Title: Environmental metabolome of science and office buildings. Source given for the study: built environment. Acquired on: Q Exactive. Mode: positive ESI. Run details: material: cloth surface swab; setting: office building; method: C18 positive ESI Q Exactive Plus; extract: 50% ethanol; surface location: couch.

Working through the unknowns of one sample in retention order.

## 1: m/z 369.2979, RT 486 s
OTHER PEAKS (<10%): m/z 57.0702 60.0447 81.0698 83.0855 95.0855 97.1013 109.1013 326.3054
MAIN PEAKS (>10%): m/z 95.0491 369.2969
[M+Na]+ of C20H42O4; a weak lead is 2-[2-(2-tetradecoxyethoxy)ethoxy]ethanol, CCCCCCCCCCCCCCOCCOCCOCCO or something close to it. Likely class: Organooxygen compounds. Another ion of the same compound would help confirm this.
Assigned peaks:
  57.0702: C4H9+
  81.0698: C6H9+
  83.0855: C6H11+
  95.0491: C6H7O+
  95.0855: C7H11+
  97.1013: C7H13+
  109.1013: C8H13+
  369.2969: C20H42NaO4+ (precursor)

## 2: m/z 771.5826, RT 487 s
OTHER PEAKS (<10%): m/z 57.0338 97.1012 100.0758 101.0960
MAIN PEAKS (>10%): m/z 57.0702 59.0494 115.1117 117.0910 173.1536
Tentative composition C40H83O13+. Another ion of the same compound would help confirm this.
Assigned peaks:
  57.0702: C4H9+
  59.0494: C3H7O+
  115.1117: C7H15O+
  117.0910: C6H13O2+
  173.1536: C10H21O2+

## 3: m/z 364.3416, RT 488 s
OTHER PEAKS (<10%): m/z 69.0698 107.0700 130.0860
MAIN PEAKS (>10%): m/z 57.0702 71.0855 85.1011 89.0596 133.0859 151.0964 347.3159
[M+NH4]+ of C20H42O4; a weak lead is 2-[2-(2-tetradecoxyethoxy)ethoxy]ethanol, CCCCCCCCCCCCCCOCCOCCOCCO or something close to it. Likely class: Organooxygen compounds.
Structure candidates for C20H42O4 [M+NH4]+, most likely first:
  2-[2-(2-tetradecoxyethoxy)ethoxy]ethanol, CCCCCCCCCCCCCCOCCOCCOCCO (59%)
  not listed (41%)
Assigned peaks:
  57.0702: C4H9+
  69.0698: C5H9+
  71.0855: C5H11+
  85.1011: C6H13+
  107.0700: C4H11O3+
  151.0964: C6H15O4+
  347.3159: C20H43O4+ loss of NH3

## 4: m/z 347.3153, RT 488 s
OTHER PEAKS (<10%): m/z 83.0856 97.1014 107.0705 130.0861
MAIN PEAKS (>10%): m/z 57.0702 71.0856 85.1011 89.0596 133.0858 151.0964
Likely 2-[2-(2-tetradecoxyethoxy)ethoxy]ethanol, CCCCCCCCCCCCCCOCCOCCOCCO or a close isomer (C20H42O4, [M+H]+). Likely class: Organooxygen compounds.
Structure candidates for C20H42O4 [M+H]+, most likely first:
  2-[2-(2-tetradecoxyethoxy)ethoxy]ethanol, CCCCCCCCCCCCCCOCCOCCOCCO (71%)
  not listed (29%)
Assigned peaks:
  57.0702: C4H9+
  71.0856: C5H11+
  83.0856: C6H11+
  85.1011: C6H13+
  107.0705: C4H11O3+
  151.0964: C6H15O4+

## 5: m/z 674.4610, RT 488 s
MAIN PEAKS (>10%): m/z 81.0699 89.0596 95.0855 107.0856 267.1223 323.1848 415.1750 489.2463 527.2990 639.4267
Tentative composition C39H64NO8+.
Assigned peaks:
  81.0699: C6H9+
  95.0855: C7H11+
  107.0856: C8H11+
  267.1223: C14H19O5+
  323.1848: C18H27O5+
  639.4267: C39H59O7+ loss of H2O + NH3

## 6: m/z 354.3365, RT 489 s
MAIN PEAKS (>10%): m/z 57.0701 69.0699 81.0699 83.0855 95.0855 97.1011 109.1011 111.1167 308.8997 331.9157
Ion formula C22H44NO2+; adduct and structure open.
Assigned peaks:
  57.0701: C4H9+
  69.0699: C5H9+
  81.0699: C6H9+
  83.0855: C6H11+
  95.0855: C7H11+
  97.1011: C7H13+
  109.1011: C8H13+
  111.1167: C8H15+

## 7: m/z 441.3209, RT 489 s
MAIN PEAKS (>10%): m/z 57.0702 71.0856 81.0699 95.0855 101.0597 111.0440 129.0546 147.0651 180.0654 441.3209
Tentative composition C25H45O6+.
Assigned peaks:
  57.0702: C4H9+
  71.0856: C5H11+
  81.0699: C6H9+
  95.0855: C7H11+
  101.0597: C5H9O2+
  111.0440: C6H7O2+
  129.0546: C6H9O3+
  147.0651: C6H11O4+
  441.3209: C25H45O6+ (precursor)

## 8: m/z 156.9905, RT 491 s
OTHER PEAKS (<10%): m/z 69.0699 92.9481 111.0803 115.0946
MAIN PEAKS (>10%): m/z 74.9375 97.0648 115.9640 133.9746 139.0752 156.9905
Likely inorganic or metal-containing ion. This scan alone may not settle the call.

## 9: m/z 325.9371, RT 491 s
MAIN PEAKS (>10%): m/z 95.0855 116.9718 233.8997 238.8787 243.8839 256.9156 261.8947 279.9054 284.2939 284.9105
Likely inorganic or metal-containing ion.

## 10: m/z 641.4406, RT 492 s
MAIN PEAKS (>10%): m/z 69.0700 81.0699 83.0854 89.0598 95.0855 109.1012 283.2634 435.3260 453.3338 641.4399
Tentative composition C39H61O7+.
Assigned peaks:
  69.0700: C5H9+
  81.0699: C6H9+
  83.0854: C6H11+
  95.0855: C7H11+
  109.1012: C8H13+
  283.2634: C18H35O2+
  435.3260: C30H43O2+
  641.4399: C39H61O7+ (precursor)

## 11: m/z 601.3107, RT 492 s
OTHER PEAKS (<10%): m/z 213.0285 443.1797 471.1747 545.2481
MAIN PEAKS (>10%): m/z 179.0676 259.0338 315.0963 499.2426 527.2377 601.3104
Likely formula C28H51O10P ([M+Na]+, ion C28H51NaO10P+).
Assigned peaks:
  179.0676: C8H12NaO3+
  213.0285: C7H11NaO4P+
  259.0338: C8H13NaO6P+
  315.0963: C12H21NaO6P+
  443.1797: C19H33NaO8P+
  471.1747: C20H33NaO9P+
  499.2426: C23H41NaO8P+
  527.2377: C24H41NaO9P+ loss of C4H10O
  545.2481: C24H43NaO10P+ loss of C4H8
  601.3104: C28H51NaO10P+ (precursor)

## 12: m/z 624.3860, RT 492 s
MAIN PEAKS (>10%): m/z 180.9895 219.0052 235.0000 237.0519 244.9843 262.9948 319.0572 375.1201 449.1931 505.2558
Tentative composition C30H59NO10P+.
Assigned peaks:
  180.9895: C4H6O6P+
  219.0052: C7H8O6P+
  235.0000: C7H8O7P+
  237.0519: C8H14O6P+
  244.9843: C8H6O7P+
  262.9948: C8H8O8P+
  319.0572: C12H16O8P+

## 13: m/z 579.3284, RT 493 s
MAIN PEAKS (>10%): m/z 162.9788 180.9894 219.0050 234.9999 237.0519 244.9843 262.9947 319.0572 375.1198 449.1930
Likely formula C28H51O10P ([M+H]+, ion C28H52O10P+).
Structure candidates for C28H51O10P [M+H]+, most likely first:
  CCCCOC(=O)CC(C(=O)OCCCC)P(=O)(OCCCC)C(CC(=O)OCCCC)C(=O)OCCCC (in silico) (18%)
  not listed (82%)
Assigned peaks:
  162.9788: C4H4O5P+
  180.9894: C4H6O6P+
  219.0050: C7H8O6P+
  234.9999: C7H8O7P+
  237.0519: C8H14O6P+
  244.9843: C8H6O7P+
  262.9947: C8H8O8P+
  449.1930: C20H34O9P+

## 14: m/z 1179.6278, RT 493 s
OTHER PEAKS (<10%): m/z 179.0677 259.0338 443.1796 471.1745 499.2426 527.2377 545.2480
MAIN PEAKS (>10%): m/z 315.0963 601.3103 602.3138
Tentative composition C56H102NaO20P2+. Another ion of the same compound would help confirm this. Much of the strong signal is not assigned to this ion.

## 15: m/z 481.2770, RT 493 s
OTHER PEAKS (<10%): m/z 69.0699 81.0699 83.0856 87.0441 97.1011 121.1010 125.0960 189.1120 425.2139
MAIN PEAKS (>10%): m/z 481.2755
Likely formula C24H42O8 ([M+Na]+, ion C24H42NaO8+). Another ion of the same compound would help confirm this.
Assigned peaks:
  69.0699: C5H9+
  81.0699: C6H9+
  83.0856: C6H11+
  87.0441: C4H7O2+
  97.1011: C7H13+
  121.1010: C9H13+
  125.0960: C8H13O+
  189.1120: C9H17O4+
  425.2139: C20H34NaO8+ loss of C4H8
  481.2755: C24H42NaO8+ (precursor)

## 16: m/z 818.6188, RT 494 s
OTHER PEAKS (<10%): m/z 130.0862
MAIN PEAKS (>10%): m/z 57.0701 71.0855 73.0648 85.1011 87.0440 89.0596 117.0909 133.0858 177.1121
[M+NH4]+ of C41H84O14; a weak lead is CCCCCCCCCCCCCCCOCCOCCOCCOCCOCCOCCOCCOCCOCCOCCOCCOCCOCCO or something close to it. Likely class: Organooxygen compounds.
Structure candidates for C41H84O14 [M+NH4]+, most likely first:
  CCCCCCCCCCCCCCCOCCOCCOCCOCCOCCOCCOCCOCCOCCOCCOCCOCCOCCO (51%)
  not listed (49%)
Assigned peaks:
  57.0701: C4H9+
  71.0855: C5H11+
  73.0648: C4H9O+
  85.1011: C6H13+
  87.0440: C4H7O2+
  89.0596: C4H9O2+
  117.0909: C6H13O2+
  133.0858: C6H13O3+
  177.1121: C8H17O4+

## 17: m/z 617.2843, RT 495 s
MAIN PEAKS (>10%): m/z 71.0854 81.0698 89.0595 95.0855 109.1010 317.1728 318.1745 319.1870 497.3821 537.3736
Likely formula C28H51O10P ([M+K]+, ion C28H51KO10P+). Another ion of the same compound would help confirm this.
Assigned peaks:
  71.0854: C5H11+
  81.0698: C6H9+
  89.0595: C4H9O2+
  95.0855: C7H11+
  109.1010: C8H13+

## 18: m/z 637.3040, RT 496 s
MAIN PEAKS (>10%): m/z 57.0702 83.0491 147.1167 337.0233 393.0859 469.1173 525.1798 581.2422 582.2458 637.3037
Tentative composition C33H51O8P2+.
Structure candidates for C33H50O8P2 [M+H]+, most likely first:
  CC(C)(C)c1ccc(OP2(=O)OCC3(CO2)COP(=O)(Oc2ccc(C(C)(C)C)cc2C(C)(C)C)OC3)c(C(C)(C)C)c1 (47%)
  not listed (53%)
Assigned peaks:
  57.0702: C4H9+
  83.0491: C5H7O+
  147.1167: C11H15+
  337.0233: C11H15O8P2+
  393.0859: C15H23O8P2+
  469.1173: C21H27O8P2+
  525.1798: C25H35O8P2+
  581.2422: C29H43O8P2+ loss of C4H8
  637.3037: C33H51O8P2+ (precursor)

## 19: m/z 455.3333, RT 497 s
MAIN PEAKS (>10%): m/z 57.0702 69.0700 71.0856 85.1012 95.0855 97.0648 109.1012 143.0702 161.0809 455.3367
By mass alone: 161.0809 C7H13O4+, 143.0702 C7H11O3+, 109.1012 C8H13+, 97.0648 C6H9O+, 95.0855 C7H11+, 85.1012 C6H13+, 71.0856 C5H11+, 69.0700 C5H9+, 57.0702 C4H9+. Formula: undetermined. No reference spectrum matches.

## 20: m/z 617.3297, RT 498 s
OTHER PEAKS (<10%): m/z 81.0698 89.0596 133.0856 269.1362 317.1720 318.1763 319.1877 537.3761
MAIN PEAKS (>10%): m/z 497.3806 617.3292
By mass alone: 133.0856 C6H13O3+, 89.0596 C4H9O2+, 81.0698 C6H9+. Formula: undetermined. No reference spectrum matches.

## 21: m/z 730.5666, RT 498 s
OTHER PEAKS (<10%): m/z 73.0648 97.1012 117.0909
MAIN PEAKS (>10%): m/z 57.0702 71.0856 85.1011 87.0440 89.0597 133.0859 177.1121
Tentative composition C37H80NO12+.
Structure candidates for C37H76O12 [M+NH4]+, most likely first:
  CCCCCCCCCCCCCCCOCCOCCOCCOCCOCCOCCOCCOCCOCCOCCOCCO (50%)
  not listed (50%)
Assigned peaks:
  57.0702: C4H9+
  71.0856: C5H11+
  73.0648: C4H9O+
  85.1011: C6H13+
  87.0440: C4H7O2+
  89.0597: C4H9O2+
  97.1012: C7H13+
  117.0909: C6H13O2+
  133.0859: C6H13O3+
  177.1121: C8H17O4+

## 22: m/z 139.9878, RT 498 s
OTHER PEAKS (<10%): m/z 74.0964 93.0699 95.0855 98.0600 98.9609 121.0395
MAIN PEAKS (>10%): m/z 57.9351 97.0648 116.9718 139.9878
Likely inorganic or metal-containing ion. This scan alone may not settle the call.

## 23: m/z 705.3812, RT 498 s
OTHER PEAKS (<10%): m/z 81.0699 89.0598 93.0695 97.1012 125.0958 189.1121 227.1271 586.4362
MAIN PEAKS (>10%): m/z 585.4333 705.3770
By mass alone: 125.0958 C8H13O+, 97.1012 C7H13+, 93.0695 C7H9+, 89.0598 C4H9O2+, 81.0699 C6H9+. Formula: undetermined. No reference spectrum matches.

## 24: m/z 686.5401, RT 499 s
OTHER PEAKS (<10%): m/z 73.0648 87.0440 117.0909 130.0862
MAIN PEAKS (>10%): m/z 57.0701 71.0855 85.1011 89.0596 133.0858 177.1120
[M+NH4]+ of C35H72O11; a weak lead is CCCCCCCCCCCCCCCOCCOCCOCCOCCOCCOCCOCCOCCOCCOCCO or something close to it. Likely class: Organooxygen compounds.
Structure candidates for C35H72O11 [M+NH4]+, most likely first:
  CCCCCCCCCCCCCCCOCCOCCOCCOCCOCCOCCOCCOCCOCCOCCO (40%)
  not listed (60%)
Assigned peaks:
  57.0701: C4H9+
  71.0855: C5H11+
  73.0648: C4H9O+
  85.1011: C6H13+
  87.0440: C4H7O2+
  89.0596: C4H9O2+
  117.0909: C6H13O2+
  133.0858: C6H13O3+
  177.1120: C8H17O4+

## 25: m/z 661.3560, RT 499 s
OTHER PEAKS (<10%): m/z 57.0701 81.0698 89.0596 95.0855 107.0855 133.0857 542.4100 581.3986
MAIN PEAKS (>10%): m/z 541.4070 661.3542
Mass differences fit SO3 to 581.3986. By mass alone: 133.0857 C6H13O3+, 107.0855 C8H11+, 95.0855 C7H11+, 89.0596 C4H9O2+, 81.0698 C6H9+, 57.0701 C4H9+. Formula: undetermined. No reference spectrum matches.

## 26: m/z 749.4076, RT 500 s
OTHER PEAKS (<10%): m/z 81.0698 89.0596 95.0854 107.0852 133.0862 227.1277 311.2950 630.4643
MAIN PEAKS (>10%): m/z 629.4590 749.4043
By mass alone: 133.0862 C6H13O3+, 107.0852 C8H11+, 95.0854 C7H11+, 89.0596 C4H9O2+, 81.0698 C6H9+. Formula: undetermined. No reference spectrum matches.

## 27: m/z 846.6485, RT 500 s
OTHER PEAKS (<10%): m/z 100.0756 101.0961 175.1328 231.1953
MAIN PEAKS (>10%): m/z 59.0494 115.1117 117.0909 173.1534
Likely formula C43H88O14 ([M+NH4]+, ion C43H92NO14+). Likely class: Organooxygen compounds. This scan alone may not settle the call.
Structure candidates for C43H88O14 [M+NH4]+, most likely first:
  CCCCCCCCCCCCOCC(C)OCC(C)OCC(C)OCC(C)OCC(C)OCCOCCOCCOCCOCCOCCOCCOCCO (in silico) (10%)
  not listed (90%)
Assigned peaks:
  59.0494: C3H7O+
  115.1117: C7H15O+
  117.0909: C6H13O2+
  173.1534: C10H21O2+
  231.1953: C13H27O3+

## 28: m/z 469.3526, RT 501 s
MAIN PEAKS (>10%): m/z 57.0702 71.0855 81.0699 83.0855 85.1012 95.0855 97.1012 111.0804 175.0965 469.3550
Formula candidates: C27H49O6+ (score 0.88, explains 100%). If right, neutral C27H48O6, [M+H]+. Assuming C27H49O6+: fragments: 175.0965 C8H15O4+, 111.0804 C7H11O+, 97.1012 C7H13+, 95.0855 C7H11+, 85.1012 C6H13+, 83.0855 C6H11+, 81.0699 C6H9+, 71.0855 C5H11+, 57.0702 C4H9+. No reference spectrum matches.

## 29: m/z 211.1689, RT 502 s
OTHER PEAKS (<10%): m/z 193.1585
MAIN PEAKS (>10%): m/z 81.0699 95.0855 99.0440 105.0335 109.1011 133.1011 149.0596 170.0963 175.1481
Likely formula C13H22O2 ([M+H]+, ion C13H23O2+). Much of the strong signal is not assigned to this ion.

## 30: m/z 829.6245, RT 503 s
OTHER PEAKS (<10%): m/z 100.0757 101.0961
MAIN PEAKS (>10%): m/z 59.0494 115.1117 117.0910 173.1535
Tentative composition C43H89O14+. Another ion of the same compound would help confirm this.
Assigned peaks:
  59.0494: C3H7O+
  115.1117: C7H15O+
  117.0910: C6H13O2+
  173.1535: C10H21O2+

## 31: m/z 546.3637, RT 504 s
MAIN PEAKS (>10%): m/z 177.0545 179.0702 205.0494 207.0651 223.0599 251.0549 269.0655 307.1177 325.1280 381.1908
Likely formula C28H48O9 ([M+NH4]+, ion C28H52NO9+).
Assigned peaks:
  177.0545: C10H9O3+
  179.0702: C10H11O3+
  205.0494: C11H9O4+
  207.0651: C11H11O4+
  223.0599: C11H11O5+
  251.0549: C12H11O6+
  269.0655: C12H13O7+

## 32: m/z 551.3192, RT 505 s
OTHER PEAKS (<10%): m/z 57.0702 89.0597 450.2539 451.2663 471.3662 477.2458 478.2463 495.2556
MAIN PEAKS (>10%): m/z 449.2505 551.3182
Tentative composition C28H48NaO9+.
Assigned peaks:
  57.0702: C4H9+
  89.0597: C4H9O2+
  449.2505: C23H38NaO7+
  451.2663: C23H40NaO7+
  477.2458: C24H38NaO8+ loss of C4H10O
  495.2556: C24H40NaO9+ loss of C4H8
  551.3182: C28H48NaO9+ (precursor)

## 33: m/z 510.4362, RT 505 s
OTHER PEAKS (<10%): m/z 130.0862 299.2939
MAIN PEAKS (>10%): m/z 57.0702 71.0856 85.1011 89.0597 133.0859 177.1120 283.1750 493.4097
[M+NH4]+ of C27H56O7; a weak lead is CCCCCCCCCCCCCCCOCCOCCOCCOCCOCCOCCO or something close to it. Likely class: Organooxygen compounds.
Structure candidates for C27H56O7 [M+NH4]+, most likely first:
  CCCCCCCCCCCCCCCOCCOCCOCCOCCOCCOCCO (63%)
  not listed (37%)
Assigned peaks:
  57.0702: C4H9+
  71.0856: C5H11+
  85.1011: C6H13+
  283.1750: C12H27O7+
  493.4097: C27H57O7+ loss of NH3

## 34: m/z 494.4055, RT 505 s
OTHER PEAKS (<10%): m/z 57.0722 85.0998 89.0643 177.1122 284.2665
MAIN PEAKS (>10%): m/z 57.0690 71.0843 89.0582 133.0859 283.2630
Ion formula C26H56NO7+; adduct and structure open. This scan alone may not settle the call. Much of the strong signal is not assigned to this ion.
